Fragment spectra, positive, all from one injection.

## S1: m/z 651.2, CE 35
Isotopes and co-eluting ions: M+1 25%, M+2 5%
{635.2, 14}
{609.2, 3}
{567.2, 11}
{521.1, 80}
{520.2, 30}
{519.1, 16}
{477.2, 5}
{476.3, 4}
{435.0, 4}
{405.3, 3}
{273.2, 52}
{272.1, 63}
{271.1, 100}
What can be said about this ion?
Ion formula C29H31O17+; adduct and structure open. A better scan would help confirm this. Eluted at 52.8 min.

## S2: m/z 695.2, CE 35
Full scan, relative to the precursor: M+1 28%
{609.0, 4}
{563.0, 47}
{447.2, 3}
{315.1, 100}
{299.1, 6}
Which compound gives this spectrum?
Ion formula C31H35O18+; adduct and structure open. A better scan would help confirm this. Eluted at 52.8 min.

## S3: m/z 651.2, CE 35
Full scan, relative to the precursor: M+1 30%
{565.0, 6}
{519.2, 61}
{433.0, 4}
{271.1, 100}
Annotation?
Ion formula C29H31O17+; adduct and structure open. A better scan would help confirm this. Eluted at 53.1 min.

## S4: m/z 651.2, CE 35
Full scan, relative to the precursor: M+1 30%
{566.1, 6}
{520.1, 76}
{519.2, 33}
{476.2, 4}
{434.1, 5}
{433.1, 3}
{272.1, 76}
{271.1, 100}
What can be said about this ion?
Ion formula C29H31O17+; adduct and structure open. A better scan would help confirm this. Eluted at 53.1 min.

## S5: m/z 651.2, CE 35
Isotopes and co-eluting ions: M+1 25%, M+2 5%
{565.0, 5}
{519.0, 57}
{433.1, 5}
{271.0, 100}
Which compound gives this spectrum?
Ion formula C29H31O17+; adduct and structure open. A better scan would help confirm this. Eluted at 53.1 min.

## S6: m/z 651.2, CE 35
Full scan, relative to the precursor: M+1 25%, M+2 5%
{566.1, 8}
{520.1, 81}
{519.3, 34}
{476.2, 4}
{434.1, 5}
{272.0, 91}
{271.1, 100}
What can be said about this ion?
Ion formula C29H31O17+; adduct and structure open. A better scan would help confirm this. Eluted at 53.1 min.

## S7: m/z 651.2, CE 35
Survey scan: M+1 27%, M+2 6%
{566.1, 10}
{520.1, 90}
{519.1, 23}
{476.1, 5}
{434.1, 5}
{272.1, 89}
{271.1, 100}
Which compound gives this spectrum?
Ion formula C29H31O17+; adduct and structure open. A better scan would help confirm this. Eluted at 53.1 min.

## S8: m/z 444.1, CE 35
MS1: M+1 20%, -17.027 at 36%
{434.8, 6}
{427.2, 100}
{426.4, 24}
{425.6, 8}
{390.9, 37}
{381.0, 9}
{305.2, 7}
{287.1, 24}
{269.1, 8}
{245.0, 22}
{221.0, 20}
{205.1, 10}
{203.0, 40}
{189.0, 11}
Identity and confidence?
Ion formula C19H26NO11+; adduct and structure open. A better scan would help confirm this. Eluted at 53.2 min.

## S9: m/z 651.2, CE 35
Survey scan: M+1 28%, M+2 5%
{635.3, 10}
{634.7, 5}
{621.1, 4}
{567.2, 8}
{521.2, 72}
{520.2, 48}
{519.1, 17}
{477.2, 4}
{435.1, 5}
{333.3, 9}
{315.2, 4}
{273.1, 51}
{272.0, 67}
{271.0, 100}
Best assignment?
Ion formula C29H31O17+; adduct and structure open. A better scan would help confirm this. Eluted at 53.2 min.

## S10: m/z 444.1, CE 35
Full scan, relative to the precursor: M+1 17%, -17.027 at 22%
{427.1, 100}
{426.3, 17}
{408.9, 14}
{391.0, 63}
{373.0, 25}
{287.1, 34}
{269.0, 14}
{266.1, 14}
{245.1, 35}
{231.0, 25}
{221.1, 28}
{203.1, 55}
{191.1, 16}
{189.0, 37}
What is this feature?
Ion formula C19H26NO11+; adduct and structure open. A better scan would help confirm this. Eluted at 53.2 min.

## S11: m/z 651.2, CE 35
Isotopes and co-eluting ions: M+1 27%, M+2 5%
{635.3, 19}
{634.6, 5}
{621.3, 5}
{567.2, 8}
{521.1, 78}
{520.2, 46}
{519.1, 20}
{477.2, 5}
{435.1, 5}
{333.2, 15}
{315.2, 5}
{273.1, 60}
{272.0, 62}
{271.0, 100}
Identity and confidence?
Ion formula C29H31O17+; adduct and structure open. A better scan would help confirm this. (p = 0.98). Eluted at 53.3 min.

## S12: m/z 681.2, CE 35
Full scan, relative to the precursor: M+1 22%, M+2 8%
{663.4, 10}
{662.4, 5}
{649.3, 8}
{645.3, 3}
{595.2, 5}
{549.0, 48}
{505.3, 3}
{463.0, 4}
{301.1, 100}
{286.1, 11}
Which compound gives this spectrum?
Likely formula C30H32O18 ([M+H]+, ion C30H33O18+). A better scan would help confirm this. (p = 0.70). Eluted at 53.4 min.
Chance of each structure for C30H32O18 [M+H]+: Chrysoeriol 7-O-(6''-malonyl-apiosyl-glucoside), COc1cc(-c2cc(=O)c3c(O)cc(OC4OC(COC(=O)CC(=O)O)C(O)C(O)C4OC4OCC(O)(CO)C4O)cc3o2)ccc1O: 10%; other: 90%

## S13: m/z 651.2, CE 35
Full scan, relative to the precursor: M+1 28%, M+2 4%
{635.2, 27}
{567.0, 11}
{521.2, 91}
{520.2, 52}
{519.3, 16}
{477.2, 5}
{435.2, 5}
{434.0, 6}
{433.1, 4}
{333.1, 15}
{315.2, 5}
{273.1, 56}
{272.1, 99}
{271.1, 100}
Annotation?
Ion formula C29H31O17+; adduct and structure open. A better scan would help confirm this. Eluted at 53.4 min.

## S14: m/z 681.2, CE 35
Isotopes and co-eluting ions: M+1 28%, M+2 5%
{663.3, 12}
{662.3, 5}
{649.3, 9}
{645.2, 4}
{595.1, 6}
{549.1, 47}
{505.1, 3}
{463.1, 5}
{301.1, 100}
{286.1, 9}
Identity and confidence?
Likely formula C30H32O18 ([M+H]+, ion C30H33O18+). A better scan would help confirm this. (p = 0.74). Eluted at 53.4 min.

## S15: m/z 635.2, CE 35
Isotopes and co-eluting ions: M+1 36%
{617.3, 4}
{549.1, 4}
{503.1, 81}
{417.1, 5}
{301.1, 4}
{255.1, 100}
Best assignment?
Ion formula C29H31O16+; adduct and structure open. A better scan would help confirm this. Eluted at 53.5 min.

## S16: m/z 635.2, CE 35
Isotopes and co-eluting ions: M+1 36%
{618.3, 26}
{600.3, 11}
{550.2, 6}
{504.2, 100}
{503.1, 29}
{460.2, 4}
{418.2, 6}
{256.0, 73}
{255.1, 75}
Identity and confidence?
Ion formula C29H31O16+; adduct and structure open. A better scan would help confirm this. Eluted at 53.5 min.

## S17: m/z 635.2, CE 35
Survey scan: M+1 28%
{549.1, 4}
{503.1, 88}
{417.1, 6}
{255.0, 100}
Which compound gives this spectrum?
Likely formula C29H30O16 ([M+H]+, ion C29H31O16+). A better scan would help confirm this. (p = 0.74). Eluted at 53.5 min.

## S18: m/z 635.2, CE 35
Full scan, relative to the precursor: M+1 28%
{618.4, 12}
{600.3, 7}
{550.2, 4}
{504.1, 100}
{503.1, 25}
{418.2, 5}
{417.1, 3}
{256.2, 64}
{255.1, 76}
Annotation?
Ion formula C29H31O16+; adduct and structure open. A better scan would help confirm this. Eluted at 53.5 min.

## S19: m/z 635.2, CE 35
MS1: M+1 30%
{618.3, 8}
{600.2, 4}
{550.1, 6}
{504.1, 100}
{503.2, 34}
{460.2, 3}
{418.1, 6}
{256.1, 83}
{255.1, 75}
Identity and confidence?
Ion formula C29H31O16+; adduct and structure open. A better scan would help confirm this. Eluted at 53.5 min.

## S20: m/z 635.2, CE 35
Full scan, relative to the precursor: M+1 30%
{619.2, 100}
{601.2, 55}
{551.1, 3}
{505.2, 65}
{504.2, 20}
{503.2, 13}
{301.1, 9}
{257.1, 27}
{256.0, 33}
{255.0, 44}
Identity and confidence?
Ion formula C29H31O16+; adduct and structure open. A better scan would help confirm this. Eluted at 53.5 min.

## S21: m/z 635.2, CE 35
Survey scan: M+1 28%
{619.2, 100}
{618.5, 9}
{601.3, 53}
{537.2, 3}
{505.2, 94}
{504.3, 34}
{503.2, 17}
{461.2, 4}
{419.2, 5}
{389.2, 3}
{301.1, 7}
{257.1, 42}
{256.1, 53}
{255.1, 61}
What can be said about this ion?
Ion formula C29H31O16+; adduct and structure open. A better scan would help confirm this. Eluted at 53.6 min.

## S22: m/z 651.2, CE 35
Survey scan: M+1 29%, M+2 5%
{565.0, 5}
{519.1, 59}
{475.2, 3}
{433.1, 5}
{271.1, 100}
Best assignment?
Ion formula C29H31O17+; adduct and structure open. A better scan would help confirm this. Eluted at 53.6 min.

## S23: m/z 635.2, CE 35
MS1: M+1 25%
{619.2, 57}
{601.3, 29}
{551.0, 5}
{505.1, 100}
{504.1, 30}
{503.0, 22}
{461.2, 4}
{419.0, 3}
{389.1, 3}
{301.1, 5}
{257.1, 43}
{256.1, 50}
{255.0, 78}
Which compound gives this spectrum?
Ion formula C29H31O16+; adduct and structure open. A better scan would help confirm this. Eluted at 53.6 min.

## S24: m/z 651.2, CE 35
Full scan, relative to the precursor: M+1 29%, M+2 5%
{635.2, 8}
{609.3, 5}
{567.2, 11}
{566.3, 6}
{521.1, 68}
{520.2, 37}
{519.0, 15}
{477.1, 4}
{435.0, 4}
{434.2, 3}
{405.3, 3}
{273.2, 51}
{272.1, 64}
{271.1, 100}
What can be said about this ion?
Ion formula C29H31O17+; adduct and structure open. A better scan would help confirm this. Eluted at 53.6 min.

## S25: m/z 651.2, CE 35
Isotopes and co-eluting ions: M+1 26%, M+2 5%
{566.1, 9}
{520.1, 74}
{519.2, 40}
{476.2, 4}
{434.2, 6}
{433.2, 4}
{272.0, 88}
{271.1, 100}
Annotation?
Ion formula C29H31O17+; adduct and structure open. A better scan would help confirm this. Eluted at 53.6 min.

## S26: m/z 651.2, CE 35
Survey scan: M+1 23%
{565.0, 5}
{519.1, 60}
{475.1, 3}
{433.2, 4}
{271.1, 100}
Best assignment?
Ion formula C29H31O17+; adduct and structure open. A better scan would help confirm this. Eluted at 53.7 min.

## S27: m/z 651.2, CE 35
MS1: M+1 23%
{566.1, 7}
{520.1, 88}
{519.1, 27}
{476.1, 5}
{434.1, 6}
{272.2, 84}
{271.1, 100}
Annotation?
Ion formula C29H31O17+; adduct and structure open. A better scan would help confirm this. Eluted at 53.7 min.

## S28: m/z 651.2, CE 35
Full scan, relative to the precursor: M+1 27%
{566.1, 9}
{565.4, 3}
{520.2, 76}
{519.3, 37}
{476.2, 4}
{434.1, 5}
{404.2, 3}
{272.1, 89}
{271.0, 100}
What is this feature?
Ion formula C29H31O17+; adduct and structure open. A better scan would help confirm this. Eluted at 53.7 min.

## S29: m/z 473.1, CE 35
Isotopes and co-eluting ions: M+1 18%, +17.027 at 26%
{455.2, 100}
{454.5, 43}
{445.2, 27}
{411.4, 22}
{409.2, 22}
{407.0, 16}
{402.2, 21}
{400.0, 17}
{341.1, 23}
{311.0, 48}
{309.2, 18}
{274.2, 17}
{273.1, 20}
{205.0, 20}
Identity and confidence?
Best ion formula, uncertain: C24H25O10+. This spectrum alone may not be enough to confirm it. Eluted at 53.8 min.

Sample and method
Listed for the study as a whole: Petroselinum crispum, blank sample
MS platform: LTQ-FT (Thermo Fisher Scientific)
This injection: cultivar: Paramount; tissue: shoot; organism: Petroselinum crispum; treatment: greenhouse grown, 15N labeled
Title: LC-MS analysis of parsley
